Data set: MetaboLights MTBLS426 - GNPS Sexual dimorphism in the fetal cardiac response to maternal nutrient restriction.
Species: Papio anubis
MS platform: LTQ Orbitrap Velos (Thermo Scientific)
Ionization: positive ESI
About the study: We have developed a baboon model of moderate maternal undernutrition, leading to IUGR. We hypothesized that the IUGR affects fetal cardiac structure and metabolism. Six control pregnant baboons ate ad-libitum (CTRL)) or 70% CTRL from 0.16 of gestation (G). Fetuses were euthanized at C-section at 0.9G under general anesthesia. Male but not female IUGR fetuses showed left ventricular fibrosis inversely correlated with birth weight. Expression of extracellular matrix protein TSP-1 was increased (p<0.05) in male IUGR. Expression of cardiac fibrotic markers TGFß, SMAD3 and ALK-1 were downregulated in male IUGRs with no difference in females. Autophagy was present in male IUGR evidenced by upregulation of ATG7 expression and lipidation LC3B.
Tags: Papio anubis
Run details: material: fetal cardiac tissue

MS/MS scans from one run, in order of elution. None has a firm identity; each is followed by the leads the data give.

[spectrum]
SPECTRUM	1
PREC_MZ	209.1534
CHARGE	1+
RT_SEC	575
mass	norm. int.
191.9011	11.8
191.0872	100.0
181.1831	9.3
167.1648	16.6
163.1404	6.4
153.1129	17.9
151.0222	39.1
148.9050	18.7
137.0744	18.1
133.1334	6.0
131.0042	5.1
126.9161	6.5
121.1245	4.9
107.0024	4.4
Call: Formula: undetermined. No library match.

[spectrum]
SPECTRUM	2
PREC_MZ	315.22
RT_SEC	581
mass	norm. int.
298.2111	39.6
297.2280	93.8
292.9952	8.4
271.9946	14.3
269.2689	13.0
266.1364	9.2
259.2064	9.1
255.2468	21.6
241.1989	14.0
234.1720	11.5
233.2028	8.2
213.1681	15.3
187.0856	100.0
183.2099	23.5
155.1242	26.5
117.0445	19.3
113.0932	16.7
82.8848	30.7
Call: Formula: undetermined. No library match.

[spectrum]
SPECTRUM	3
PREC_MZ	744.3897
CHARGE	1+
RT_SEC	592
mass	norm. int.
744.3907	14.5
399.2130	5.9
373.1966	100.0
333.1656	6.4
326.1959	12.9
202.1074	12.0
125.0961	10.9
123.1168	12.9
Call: By mass alone: 123.1168 C9H15+. Formula: undetermined. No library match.

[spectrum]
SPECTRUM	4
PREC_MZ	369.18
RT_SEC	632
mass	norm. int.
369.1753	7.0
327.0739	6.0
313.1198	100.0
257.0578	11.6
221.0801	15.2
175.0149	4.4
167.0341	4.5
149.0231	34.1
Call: Formula: undetermined. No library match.

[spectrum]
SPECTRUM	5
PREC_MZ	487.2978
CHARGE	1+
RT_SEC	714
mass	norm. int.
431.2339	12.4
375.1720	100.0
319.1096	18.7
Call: Formula: undetermined. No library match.

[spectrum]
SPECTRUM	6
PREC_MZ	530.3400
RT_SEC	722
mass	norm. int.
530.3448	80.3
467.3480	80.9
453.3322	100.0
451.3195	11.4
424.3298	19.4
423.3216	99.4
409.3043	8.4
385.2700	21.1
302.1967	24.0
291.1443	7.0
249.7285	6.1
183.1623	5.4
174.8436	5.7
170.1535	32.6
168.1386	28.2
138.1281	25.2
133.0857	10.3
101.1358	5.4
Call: By mass alone: 168.1386 C10H18NO+, 138.1281 C9H16N+. Formula: undetermined. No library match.

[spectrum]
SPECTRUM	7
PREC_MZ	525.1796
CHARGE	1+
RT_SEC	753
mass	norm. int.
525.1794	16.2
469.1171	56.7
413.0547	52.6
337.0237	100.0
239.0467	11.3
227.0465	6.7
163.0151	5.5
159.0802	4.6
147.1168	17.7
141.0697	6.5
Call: By mass alone: 147.1168 C11H15+, 141.0697 C11H9+. Formula: undetermined. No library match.

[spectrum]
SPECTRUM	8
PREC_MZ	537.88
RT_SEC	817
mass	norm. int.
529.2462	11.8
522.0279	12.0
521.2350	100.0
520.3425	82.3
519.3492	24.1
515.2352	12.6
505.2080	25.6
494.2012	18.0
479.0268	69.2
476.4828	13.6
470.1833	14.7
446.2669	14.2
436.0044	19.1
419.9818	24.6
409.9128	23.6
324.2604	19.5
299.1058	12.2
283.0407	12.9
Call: Reads as inorganic or metal-containing ion. A better scan would help confirm this.

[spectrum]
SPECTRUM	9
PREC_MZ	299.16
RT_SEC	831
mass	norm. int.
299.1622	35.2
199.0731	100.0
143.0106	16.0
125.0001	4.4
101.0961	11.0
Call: Formula: undetermined. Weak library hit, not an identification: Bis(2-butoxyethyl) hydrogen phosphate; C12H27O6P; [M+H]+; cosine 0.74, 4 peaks.

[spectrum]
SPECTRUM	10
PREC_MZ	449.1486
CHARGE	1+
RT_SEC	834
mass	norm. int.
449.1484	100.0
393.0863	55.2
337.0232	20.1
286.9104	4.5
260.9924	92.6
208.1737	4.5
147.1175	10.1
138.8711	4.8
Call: By mass alone: 147.1175 C11H15+. Formula: undetermined. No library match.

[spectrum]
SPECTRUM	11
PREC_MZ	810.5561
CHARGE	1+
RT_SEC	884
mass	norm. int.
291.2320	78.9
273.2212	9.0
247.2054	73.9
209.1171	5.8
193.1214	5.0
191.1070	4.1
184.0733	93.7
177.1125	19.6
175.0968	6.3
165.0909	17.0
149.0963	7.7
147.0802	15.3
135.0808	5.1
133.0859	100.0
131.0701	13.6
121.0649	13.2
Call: By mass alone: 149.0963 C10H13O+, 135.0808 C9H11O+, 121.0649 C8H9O+. Formula: undetermined. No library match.

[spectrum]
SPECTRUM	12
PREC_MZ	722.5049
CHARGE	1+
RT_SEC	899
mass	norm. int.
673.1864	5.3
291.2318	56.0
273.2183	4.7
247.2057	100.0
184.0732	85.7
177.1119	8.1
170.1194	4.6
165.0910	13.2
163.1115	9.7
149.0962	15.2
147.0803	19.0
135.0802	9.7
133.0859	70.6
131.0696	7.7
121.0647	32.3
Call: By mass alone: 149.0962 C10H13O+. Formula: undetermined. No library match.

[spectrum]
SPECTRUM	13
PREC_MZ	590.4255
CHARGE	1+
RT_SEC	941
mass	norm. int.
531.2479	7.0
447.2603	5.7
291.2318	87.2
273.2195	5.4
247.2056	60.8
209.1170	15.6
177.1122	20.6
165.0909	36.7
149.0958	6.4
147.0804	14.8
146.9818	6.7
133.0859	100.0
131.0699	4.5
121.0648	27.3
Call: Formula: undetermined. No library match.

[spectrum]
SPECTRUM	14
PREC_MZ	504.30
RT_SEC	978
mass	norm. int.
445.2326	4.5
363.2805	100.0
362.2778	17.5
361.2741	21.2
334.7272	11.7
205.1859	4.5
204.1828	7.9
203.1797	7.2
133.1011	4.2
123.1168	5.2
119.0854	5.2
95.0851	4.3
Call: By mass alone: 123.1168 C9H15+, 119.0854 C9H11+. Formula: undetermined. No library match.

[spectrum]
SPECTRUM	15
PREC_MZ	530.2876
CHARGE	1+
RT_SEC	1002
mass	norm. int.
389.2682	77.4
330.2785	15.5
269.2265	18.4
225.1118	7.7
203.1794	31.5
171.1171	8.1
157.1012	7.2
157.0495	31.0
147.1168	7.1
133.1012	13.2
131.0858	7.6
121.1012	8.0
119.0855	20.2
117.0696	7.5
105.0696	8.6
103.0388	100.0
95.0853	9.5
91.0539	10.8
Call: By mass alone: 171.1171 C13H15+, 157.1012 C12H13+, 147.1168 C11H15+, 133.1012 C10H13+, 131.0858 C10H11+, 121.1012 C9H13+, 119.0855 C9H11+, 117.0696 C9H9+, 105.0696 C8H9+, 103.0388 C4H7O3+, 95.0853 C7H11+, 91.0539 C7H7+. Formula: undetermined. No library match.

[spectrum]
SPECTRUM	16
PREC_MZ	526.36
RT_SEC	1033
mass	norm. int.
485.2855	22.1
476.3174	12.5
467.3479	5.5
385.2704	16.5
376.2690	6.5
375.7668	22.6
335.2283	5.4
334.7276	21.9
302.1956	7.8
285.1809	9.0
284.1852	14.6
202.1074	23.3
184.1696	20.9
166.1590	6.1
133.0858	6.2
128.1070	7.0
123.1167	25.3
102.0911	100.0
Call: By mass alone: 166.1590 C11H20N+, 123.1167 C9H15+. Formula: undetermined. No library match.

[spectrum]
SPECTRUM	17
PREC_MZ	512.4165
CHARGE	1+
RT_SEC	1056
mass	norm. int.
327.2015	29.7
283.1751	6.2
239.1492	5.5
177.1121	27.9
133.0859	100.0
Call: Formula: undetermined. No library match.

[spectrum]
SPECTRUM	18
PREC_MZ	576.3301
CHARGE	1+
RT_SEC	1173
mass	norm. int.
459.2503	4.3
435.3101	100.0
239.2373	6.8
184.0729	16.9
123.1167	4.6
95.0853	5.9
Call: By mass alone: 95.0853 C7H11+. Formula: undetermined. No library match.

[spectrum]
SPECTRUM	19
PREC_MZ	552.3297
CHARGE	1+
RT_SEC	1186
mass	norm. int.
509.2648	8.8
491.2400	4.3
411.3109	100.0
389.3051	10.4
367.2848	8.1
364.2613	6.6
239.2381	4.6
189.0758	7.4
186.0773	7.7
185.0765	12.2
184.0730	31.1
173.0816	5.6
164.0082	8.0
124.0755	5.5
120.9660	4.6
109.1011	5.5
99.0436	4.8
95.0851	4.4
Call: By mass alone: 109.1011 C8H13+. Formula: undetermined. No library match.

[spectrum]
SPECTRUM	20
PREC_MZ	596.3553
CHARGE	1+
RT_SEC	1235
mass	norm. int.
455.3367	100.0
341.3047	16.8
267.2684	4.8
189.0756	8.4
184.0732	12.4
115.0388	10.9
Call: By mass alone: 115.0388 C5H7O3+. Formula: undetermined. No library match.

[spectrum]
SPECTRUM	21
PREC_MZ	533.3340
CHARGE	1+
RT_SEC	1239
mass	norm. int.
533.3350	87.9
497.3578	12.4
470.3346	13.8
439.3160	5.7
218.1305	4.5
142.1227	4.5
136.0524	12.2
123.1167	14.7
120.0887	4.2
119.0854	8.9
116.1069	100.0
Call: By mass alone: 123.1167 C9H15+, 119.0854 C9H11+. Formula: undetermined. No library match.

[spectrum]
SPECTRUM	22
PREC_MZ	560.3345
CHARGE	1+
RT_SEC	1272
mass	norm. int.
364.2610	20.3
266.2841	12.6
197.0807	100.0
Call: Formula: undetermined. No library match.

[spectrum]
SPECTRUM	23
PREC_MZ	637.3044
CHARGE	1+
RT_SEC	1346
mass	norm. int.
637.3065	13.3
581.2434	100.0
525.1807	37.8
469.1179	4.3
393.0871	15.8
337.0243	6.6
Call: Formula: undetermined. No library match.

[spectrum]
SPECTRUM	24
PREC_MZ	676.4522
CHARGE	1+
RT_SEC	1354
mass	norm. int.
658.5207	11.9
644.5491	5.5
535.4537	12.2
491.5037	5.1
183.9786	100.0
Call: Formula: undetermined. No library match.

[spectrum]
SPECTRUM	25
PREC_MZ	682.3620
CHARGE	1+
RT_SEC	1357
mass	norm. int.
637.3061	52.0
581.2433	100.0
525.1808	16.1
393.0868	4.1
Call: Formula: undetermined. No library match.
